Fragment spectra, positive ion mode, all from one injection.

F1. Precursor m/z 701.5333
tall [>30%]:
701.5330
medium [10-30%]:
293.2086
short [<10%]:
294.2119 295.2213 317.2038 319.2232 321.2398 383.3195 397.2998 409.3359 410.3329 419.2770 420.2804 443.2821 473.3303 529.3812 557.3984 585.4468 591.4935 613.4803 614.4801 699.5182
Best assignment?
Ion formula probably C41H74NaO7+. Eluted at 11.6 min.
Fragment ions: 701.5330 C41H74NaO7+ (precursor); 591.4935 C35H68NaO5+ (loss of C6H6O2); 585.4468 C35H62NaO5+ (loss of C6H12O2); 321.2398 C18H34NaO3+; 319.2232 C18H32NaO3+; 293.2086 C16H30NaO3+

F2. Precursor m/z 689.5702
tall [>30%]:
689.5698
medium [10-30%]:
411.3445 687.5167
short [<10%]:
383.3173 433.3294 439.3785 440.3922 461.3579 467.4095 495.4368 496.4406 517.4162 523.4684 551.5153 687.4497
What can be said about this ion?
Composition C41H78NaO6+; not identified further. Class: Glycerolipids. Eluted at 11.6 min.
Fragment ions: 689.5698 C41H78NaO6+ (precursor); 523.4684 C31H64NaO4+ (loss of C10H14O2); 495.4368 C29H60NaO4+ (loss of C12H18O2); 467.4095 C29H55O4+; 461.3579 C27H50NaO4+; 439.3785 C27H51O4+; 433.3294 C25H46NaO4+

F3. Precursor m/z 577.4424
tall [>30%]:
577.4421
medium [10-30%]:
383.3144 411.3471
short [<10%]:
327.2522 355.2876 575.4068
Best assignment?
Ion formula probably C33H62NaO6+. Eluted at 11.6 min.
Fragment ions: 577.4421 C33H62NaO6+ (precursor); 411.3471 C25H47O4+ (loss of C8H15NaO2); 383.3144 C23H43O4+ (loss of C10H19NaO2); 327.2522 C19H35O4+

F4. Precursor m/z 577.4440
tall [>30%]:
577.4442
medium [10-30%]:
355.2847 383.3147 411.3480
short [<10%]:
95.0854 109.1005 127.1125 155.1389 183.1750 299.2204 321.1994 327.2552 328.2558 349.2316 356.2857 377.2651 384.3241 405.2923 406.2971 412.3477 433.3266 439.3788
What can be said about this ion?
Composition C33H62NaO6+; not identified further. This scan alone may not settle the call. Eluted at 11.6 min.

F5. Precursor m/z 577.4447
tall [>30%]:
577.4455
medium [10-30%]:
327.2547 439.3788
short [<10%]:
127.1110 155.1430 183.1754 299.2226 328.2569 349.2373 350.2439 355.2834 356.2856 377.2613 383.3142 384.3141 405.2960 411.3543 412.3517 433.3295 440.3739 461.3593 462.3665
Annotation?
Composition C33H62NaO6+; not identified further. Class: Glycerolipids. Eluted at 11.7 min.
Fragment ions: 577.4455 C33H62NaO6+ (precursor); 461.3593 C27H50NaO4+ (loss of C6H12O2); 439.3788 C27H51O4+ (loss of C6H11NaO2); 433.3295 C25H46NaO4+ (loss of C8H16O2); 405.2960 C23H42NaO4+ (loss of C10H20O2); 383.3142 C23H43O4+ (loss of C10H19NaO2); 355.2834 C21H39O4+; 155.1430 C10H19O+; 127.1110 C8H15O+

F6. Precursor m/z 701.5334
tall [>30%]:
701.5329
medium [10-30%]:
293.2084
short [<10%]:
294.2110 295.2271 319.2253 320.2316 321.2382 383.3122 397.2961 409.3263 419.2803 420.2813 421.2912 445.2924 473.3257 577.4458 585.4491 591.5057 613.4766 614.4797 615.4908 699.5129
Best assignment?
Ion formula probably C41H74NaO7+. Eluted at 11.7 min.
Fragment ions: 701.5329 C41H74NaO7+ (precursor); 613.4766 C37H66NaO5+ (loss of C4H8O2); 585.4491 C35H62NaO5+ (loss of C6H12O2); 577.4458 C35H61O6+ (loss of C6H13NaO); 445.2924 C25H42NaO5+; 421.2912 C23H42NaO5+; 409.3263 C23H46NaO4+; 383.3122 C21H44NaO4+; 321.2382 C18H34NaO3+; 319.2253 C20H31O3+; 295.2271 C18H31O3+; 293.2084 C16H30NaO3+

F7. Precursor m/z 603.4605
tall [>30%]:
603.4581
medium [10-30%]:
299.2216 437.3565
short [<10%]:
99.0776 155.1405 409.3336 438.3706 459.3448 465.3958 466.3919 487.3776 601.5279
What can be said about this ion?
Composition C35H64NaO6+; not identified further. This scan alone may not settle the call. Eluted at 11.7 min.

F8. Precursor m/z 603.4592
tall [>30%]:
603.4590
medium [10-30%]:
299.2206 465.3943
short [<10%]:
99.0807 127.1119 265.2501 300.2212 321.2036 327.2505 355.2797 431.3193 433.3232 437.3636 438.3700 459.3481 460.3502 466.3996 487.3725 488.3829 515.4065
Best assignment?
Ion formula probably C35H64NaO6+. Eluted at 11.7 min.
Fragment ions: 603.4590 C35H64NaO6+ (precursor); 465.3943 C29H53O4+ (loss of C6H11NaO2); 355.2797 C19H40NaO4+; 327.2505 C17H36NaO4+; 321.2036 C17H30NaO4+; 299.2206 C17H31O4+; 265.2501 C16H34NaO+; 127.1119 C8H15O+; 99.0807 C6H11O+

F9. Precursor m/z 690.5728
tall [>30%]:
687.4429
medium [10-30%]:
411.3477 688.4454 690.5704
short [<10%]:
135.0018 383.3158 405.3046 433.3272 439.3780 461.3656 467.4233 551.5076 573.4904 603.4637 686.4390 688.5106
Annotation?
Ion formula probably C41H78NaO6+. The selected precursor is its M+1 isotope peak. Eluted at 11.7 min.

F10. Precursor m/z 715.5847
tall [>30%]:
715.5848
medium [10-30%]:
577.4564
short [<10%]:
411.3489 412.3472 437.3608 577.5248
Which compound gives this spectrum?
Composition C43H80NaO6+; not identified further. This scan alone may not settle the call. Eluted at 11.8 min.

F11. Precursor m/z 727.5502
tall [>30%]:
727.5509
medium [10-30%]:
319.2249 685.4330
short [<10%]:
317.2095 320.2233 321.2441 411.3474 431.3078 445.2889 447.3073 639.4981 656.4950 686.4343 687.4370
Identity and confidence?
Ion formula probably C43H76NaO7+. Eluted at 11.9 min.
Fragment ions: 727.5509 C43H76NaO7+ (precursor); 656.4950 C39H69NaO6+•; 639.4981 C41H67O5+ (loss of C2H9NaO2); 447.3073 C25H44NaO5+; 411.3474 C25H47O4+; 317.2095 C20H29O3+

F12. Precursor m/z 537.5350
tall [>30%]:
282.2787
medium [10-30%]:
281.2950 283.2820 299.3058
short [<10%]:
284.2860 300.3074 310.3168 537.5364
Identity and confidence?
Tentatively N-[2-(hexadecanoylamino)ethyl]hexadecanamide, CCCCCCCCCCCCCCCC(=O)NCCNC(=O)CCCCCCCCCCCCCCC or a related isomer (C34H68N2O2, [M+H]+). Class: Fatty Acyls. Eluted at 11.9 min.
Fragment ions: 537.5364 C34H69N2O2+ (precursor); 299.3058 C18H39N2O+; 282.2787 C18H36NO+; 281.2950 C18H37N2+
Possible structures for C34H68N2O2 [M+H]+ (probability): N-[2-(hexadecanoylamino)ethyl]hexadecanamide, CCCCCCCCCCCCCCCC(=O)NCCNC(=O)CCCCCCCCCCCCCCC (68%); none of these (32%)

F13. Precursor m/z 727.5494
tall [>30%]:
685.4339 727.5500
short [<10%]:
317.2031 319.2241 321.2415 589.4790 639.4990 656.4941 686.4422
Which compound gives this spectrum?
Ion formula probably C43H76NaO7+. This scan alone may not settle the call. Eluted at 11.9 min.

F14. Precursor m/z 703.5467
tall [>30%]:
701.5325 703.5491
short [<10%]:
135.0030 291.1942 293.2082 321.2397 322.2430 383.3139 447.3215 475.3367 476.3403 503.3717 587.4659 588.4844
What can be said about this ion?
Ion formula probably C41H76NaO7+. Eluted at 12.0 min.

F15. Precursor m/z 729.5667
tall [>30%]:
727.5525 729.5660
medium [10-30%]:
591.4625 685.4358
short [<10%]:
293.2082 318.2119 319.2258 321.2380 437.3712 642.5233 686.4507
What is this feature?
Ion formula probably C43H78NaO7+. This scan alone may not settle the call. Eluted at 12.0 min.

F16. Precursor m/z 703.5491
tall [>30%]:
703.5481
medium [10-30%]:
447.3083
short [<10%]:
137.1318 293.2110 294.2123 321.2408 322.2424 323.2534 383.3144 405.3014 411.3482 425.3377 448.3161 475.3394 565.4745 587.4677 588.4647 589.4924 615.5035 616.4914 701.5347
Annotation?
Ion formula probably C41H76NaO7+. Eluted at 12.1 min.
Fragment ions: 703.5481 C41H76NaO7+ (precursor); 475.3394 C27H48NaO5+; 447.3083 C25H44NaO5+; 425.3377 C27H46NaO2+; 383.3144 C23H43O4+; 321.2408 C20H33O3+; 293.2110 C18H29O3+; 137.1318 C10H17+

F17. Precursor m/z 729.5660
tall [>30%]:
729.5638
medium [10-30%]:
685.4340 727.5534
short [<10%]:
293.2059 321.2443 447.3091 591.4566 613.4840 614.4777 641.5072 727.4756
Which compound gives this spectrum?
Ion formula probably C43H78NaO7+. This scan alone may not settle the call. Eluted at 12.1 min.

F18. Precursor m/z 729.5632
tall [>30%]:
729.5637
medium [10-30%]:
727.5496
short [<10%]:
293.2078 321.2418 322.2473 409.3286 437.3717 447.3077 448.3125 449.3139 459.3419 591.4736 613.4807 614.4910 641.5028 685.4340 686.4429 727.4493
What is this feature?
Ion formula probably C43H78NaO7+. Eluted at 12.1 min.

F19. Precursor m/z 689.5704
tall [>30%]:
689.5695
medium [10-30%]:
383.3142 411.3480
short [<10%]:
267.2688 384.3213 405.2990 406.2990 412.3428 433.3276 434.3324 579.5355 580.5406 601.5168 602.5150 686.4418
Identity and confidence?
Composition C41H78NaO6+; not identified further. Class: Glycerolipids. Eluted at 12.1 min.
Fragment ions: 689.5695 C41H78NaO6+ (precursor); 579.5355 C37H71O4+ (loss of C4H7NaO2); 433.3276 C25H46NaO4+; 383.3142 C23H43O4+; 267.2688 C18H35O+

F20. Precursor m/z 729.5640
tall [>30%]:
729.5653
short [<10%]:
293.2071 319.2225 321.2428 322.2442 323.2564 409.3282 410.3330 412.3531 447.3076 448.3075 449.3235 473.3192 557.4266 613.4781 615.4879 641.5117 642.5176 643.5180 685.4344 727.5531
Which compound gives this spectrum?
Ion formula probably C43H78NaO7+. Eluted at 12.2 min.
Fragment ions: 729.5653 C43H78NaO7+ (precursor); 613.4781 C37H66NaO5+ (loss of C6H12O2); 409.3282 C23H46NaO4+; 323.2564 C20H35O3+; 321.2428 C20H33O3+; 319.2225 C18H32NaO3+; 293.2071 C16H30NaO3+

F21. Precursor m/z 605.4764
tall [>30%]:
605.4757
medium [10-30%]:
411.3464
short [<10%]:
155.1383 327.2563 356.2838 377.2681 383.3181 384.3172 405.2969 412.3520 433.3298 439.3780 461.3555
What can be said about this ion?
Composition C35H66NaO6+; not identified further. This scan alone may not settle the call. Eluted at 12.2 min.

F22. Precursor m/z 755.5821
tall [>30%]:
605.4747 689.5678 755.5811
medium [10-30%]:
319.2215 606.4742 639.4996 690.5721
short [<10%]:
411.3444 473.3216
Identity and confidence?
Ion formula probably C45H80NaO7+. Eluted at 12.3 min.
Fragment ions: 755.5811 C45H80NaO7+ (precursor); 473.3216 C27H46NaO5+

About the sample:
Source given for the study: food metagenome
MS platform: maXis
Method: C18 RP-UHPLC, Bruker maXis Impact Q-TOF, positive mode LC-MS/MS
Material: food and beverage
Extract: ethanol
Project: Global Foodomics dataset 3500
